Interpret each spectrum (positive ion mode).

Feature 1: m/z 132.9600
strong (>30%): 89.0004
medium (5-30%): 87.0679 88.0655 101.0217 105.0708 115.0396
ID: Likely inorganic or metal-containing ion. This scan alone may not settle the call. (p = 0.78). Eluted at 54 s.

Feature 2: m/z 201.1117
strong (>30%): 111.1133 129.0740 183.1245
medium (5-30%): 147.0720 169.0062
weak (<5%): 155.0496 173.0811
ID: Tentative composition C10H17O4+. This scan alone may not settle the call. Much of the strong signal is not assigned to this ion. Eluted at 53 s.

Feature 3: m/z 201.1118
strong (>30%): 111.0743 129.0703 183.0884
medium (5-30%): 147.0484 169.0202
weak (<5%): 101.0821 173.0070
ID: Tentative composition C10H17O4+. This scan alone may not settle the call. Much of the strong signal is not assigned to this ion. Eluted at 56 s.

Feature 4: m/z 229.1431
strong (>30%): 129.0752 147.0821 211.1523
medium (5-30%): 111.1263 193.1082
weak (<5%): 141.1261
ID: Tentative composition C12H21O4+. This scan alone may not settle the call. Much of the strong signal is not assigned to this ion. Eluted at 55 s.

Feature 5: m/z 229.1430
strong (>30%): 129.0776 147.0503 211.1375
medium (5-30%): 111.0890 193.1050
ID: Tentative composition C12H21O4+. This scan alone may not settle the call. Much of the strong signal is not assigned to this ion. Eluted at 57 s.

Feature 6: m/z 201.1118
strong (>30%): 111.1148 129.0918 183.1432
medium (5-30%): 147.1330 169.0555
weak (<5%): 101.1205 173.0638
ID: Tentative composition C10H17O4+. This scan alone may not settle the call. Much of the strong signal is not assigned to this ion. Eluted at 52 s.

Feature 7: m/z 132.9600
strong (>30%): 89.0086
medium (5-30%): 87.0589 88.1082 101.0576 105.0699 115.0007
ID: Likely inorganic or metal-containing ion. This scan alone may not settle the call. (p = 0.78). Eluted at 53 s.

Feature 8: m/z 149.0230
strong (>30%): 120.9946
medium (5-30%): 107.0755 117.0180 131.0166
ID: Tentative composition C8H5O3+. This scan alone may not settle the call. Much of the strong signal is not assigned to this ion. Eluted at 54 s.

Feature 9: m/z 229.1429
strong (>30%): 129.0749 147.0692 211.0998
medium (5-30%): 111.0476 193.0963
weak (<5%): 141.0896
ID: Tentative composition C12H21O4+. This scan alone may not settle the call. Much of the strong signal is not assigned to this ion. Eluted at 53 s.

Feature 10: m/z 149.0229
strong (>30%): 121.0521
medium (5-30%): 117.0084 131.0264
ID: Tentative composition C8H5O3+. This scan alone may not settle the call. Much of the strong signal is not assigned to this ion. Eluted at 57 s.

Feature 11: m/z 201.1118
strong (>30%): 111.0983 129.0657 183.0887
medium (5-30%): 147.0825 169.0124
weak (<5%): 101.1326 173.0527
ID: Tentative composition C10H17O4+. This scan alone may not settle the call. Much of the strong signal is not assigned to this ion. Eluted at 51 s.

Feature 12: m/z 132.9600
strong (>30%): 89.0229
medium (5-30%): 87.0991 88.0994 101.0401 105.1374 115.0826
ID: Likely inorganic or metal-containing ion. This scan alone may not settle the call. (p = 0.78). Eluted at 55 s.

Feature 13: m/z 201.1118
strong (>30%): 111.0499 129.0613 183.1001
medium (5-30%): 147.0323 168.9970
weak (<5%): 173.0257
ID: Tentative composition C10H17O4+. This scan alone may not settle the call. Much of the strong signal is not assigned to this ion. Eluted at 55 s.

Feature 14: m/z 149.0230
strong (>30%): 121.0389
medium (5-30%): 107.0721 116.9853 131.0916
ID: Tentative composition C8H5O3+. Much of the strong signal is not assigned to this ion. Eluted at 52 s.

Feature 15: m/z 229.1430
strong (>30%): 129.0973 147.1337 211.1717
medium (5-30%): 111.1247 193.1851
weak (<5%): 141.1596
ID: Tentative composition C12H21O4+. This scan alone may not settle the call. Much of the strong signal is not assigned to this ion. Eluted at 54 s.

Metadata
Instrument: LTQ Orbitrap Velos (Thermo Scientific)
Sample: run type: pooled QC
Title: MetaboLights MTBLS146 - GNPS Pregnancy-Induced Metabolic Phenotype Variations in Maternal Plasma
